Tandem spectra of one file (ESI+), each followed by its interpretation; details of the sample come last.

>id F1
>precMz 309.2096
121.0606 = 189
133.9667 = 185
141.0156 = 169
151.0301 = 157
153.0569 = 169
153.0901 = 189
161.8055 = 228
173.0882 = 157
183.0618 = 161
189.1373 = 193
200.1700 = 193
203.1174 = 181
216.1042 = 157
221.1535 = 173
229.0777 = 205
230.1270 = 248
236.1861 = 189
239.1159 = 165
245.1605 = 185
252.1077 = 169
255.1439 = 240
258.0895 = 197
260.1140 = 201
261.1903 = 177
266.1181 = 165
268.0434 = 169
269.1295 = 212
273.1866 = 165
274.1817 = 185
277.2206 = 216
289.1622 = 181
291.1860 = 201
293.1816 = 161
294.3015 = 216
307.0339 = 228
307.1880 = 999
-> Best ion formula, uncertain: C18H29O4+. This scan alone may not settle the call. Observed at 213 s.

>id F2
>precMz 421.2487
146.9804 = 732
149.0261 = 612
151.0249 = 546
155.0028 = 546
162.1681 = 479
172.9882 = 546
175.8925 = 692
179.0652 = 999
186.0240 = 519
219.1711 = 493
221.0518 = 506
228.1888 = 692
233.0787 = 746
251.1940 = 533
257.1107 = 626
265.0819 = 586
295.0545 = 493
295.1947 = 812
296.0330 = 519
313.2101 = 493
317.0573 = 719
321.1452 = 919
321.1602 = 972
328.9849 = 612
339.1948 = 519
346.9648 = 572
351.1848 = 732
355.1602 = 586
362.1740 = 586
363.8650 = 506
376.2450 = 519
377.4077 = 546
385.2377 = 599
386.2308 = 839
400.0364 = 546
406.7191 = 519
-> Best ion formula, uncertain: C21H33N4O5+. The call may need more than this one scan. Observed at 340 s.
Assigned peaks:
  151.0249: C5H3N4O2+
  179.0652: C5H11N2O5+
  219.1711: C10H23N2O3+
  233.0787: C13H13O4+ (loss of C8H20N4O)
  251.1940: C11H27N2O4+ (loss of C10H6N2O)
  257.1107: C11H17N2O5+ (loss of C10H16N2)
  265.0819: C12H13N2O5+ (loss of C9H20N2)
  313.2101: C16H29N2O4+ (loss of C5H4N2O)
  321.1452: C16H21N2O5+ (loss of C5H12N2)
  321.1602: C20H21N2O2+ (loss of CH12N2O3)
  351.1848: C20H23N4O2+ (loss of CH10O3)
  362.1740: C18H24N3O5+ (loss of C3H9N)

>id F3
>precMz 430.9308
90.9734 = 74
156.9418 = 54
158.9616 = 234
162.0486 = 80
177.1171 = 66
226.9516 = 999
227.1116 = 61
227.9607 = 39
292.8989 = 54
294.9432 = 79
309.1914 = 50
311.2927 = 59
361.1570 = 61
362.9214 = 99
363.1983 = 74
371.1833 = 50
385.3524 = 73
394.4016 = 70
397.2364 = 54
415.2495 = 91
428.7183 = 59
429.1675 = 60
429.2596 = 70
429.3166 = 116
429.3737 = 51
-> Reads as inorganic or metal-containing ion. This scan alone may not settle the call. Observed at 636 s.

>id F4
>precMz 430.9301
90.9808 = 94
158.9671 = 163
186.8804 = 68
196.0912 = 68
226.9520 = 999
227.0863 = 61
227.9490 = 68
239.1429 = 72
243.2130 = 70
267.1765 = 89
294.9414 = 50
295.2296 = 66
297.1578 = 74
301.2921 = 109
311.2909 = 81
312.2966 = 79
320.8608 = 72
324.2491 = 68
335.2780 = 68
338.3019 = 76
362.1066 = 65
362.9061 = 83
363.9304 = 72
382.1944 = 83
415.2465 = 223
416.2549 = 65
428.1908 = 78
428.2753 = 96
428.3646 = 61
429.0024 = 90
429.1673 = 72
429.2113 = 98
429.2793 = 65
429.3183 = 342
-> Reads as inorganic or metal-containing ion. This scan alone may not settle the call. Observed at 637 s.

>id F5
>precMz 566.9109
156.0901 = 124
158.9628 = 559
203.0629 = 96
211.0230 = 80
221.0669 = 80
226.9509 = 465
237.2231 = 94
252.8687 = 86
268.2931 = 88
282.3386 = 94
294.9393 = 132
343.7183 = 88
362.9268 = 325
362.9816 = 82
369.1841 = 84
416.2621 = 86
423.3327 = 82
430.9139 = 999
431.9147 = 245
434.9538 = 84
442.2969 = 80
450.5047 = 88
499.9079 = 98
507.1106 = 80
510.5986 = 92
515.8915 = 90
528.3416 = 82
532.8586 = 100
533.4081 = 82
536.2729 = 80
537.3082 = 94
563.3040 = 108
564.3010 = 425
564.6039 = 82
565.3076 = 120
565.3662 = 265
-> Reads as inorganic or metal-containing ion. This scan alone may not settle the call. Observed at 647 s.

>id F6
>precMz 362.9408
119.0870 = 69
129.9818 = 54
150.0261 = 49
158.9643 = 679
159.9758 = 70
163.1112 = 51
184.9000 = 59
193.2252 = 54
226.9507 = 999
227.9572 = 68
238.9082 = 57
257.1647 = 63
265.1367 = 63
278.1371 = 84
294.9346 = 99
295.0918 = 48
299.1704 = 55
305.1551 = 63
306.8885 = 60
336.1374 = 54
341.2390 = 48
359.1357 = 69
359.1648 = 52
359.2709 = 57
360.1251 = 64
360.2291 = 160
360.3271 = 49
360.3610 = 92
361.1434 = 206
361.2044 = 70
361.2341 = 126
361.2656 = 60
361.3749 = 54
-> Reads as inorganic or metal-containing ion. This scan alone may not settle the call. Observed at 654 s.

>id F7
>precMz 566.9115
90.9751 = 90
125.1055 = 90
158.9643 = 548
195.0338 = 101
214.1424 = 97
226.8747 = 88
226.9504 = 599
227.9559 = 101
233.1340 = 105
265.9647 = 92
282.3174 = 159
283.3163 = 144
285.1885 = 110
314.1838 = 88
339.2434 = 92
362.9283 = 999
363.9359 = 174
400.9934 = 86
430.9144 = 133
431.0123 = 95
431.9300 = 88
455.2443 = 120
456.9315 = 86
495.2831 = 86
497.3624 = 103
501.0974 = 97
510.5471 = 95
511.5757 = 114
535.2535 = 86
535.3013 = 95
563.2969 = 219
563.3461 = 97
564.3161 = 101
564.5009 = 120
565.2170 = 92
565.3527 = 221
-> Reads as inorganic or metal-containing ion. This scan alone may not settle the call. Observed at 673 s.

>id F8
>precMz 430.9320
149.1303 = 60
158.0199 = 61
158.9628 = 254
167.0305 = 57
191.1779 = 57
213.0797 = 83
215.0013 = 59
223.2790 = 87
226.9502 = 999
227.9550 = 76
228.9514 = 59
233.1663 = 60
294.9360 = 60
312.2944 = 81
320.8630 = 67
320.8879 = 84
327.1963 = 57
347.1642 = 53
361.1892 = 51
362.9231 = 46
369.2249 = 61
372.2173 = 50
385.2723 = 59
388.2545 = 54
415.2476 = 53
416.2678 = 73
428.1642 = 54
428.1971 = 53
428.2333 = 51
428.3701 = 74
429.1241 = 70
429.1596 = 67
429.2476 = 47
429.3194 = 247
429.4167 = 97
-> Reads as inorganic or metal-containing ion. This scan alone may not settle the call. Observed at 700 s.

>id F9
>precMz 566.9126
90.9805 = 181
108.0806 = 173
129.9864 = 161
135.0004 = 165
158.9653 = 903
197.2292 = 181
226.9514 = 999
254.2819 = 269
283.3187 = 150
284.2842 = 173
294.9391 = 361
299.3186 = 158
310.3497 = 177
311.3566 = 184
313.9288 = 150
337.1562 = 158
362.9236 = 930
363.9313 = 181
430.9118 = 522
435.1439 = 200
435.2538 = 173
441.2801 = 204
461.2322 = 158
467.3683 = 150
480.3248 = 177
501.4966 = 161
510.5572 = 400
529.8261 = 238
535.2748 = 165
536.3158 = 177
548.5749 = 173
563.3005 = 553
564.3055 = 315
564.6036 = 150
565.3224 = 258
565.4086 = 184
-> Reads as inorganic or metal-containing ion. This scan alone may not settle the call. Observed at 706 s.

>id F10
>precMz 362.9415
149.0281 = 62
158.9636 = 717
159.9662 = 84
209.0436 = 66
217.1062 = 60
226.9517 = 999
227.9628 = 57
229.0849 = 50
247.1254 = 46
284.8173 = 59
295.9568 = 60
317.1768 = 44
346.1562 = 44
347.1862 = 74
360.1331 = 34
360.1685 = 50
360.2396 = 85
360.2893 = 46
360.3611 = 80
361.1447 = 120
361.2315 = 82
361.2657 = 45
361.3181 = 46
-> Reads as inorganic or metal-containing ion. Observed at 718 s.

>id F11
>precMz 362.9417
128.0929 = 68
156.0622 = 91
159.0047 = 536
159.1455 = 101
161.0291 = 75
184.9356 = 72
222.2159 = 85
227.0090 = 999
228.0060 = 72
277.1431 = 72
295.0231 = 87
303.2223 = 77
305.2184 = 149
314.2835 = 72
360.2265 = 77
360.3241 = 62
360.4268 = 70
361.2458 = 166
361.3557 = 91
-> Reads as inorganic or metal-containing ion. This scan alone may not settle the call. Observed at 720 s.

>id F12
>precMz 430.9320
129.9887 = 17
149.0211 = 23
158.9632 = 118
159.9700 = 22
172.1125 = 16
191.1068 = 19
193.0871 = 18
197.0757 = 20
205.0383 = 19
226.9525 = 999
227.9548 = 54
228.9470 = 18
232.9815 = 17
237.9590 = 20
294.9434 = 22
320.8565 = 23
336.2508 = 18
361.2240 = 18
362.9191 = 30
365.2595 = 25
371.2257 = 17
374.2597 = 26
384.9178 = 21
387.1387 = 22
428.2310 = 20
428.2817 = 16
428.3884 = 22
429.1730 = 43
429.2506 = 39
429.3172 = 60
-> Reads as inorganic or metal-containing ion. Observed at 731 s.

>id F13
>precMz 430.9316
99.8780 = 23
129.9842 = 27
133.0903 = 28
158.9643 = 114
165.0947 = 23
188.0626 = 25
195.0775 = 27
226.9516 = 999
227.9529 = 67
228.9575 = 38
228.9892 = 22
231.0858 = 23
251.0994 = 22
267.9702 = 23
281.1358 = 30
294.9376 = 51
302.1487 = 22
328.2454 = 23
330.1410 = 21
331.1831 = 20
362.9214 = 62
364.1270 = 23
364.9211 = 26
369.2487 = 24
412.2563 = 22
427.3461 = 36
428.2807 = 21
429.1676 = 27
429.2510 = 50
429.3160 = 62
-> Reads as inorganic or metal-containing ion. Observed at 733 s.

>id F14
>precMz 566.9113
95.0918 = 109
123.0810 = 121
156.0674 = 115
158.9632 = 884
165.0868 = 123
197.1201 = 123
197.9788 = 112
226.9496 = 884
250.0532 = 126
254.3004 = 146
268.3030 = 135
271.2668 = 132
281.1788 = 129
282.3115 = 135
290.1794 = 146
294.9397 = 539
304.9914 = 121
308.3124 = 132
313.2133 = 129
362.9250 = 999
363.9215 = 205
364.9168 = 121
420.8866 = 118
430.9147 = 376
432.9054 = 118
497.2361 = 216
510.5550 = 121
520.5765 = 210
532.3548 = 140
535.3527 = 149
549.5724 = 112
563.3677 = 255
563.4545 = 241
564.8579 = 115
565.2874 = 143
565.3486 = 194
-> Reads as inorganic or metal-containing ion. This scan alone may not settle the call. Observed at 741 s.

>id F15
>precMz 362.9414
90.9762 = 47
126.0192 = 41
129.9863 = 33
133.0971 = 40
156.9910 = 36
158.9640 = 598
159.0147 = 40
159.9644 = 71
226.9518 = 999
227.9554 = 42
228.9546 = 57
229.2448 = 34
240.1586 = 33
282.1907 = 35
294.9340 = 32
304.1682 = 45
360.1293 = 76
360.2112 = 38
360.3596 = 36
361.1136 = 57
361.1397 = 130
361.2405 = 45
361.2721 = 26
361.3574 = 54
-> Reads as inorganic or metal-containing ion. Observed at 750 s.

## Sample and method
Sample origin: Cyanobacteria
Acquired on: maXis
Preparation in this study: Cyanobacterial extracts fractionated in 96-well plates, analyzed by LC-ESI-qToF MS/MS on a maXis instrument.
Method: LC-ESI-qToF MS/MS, maXis
Data set: Cyanobacteria
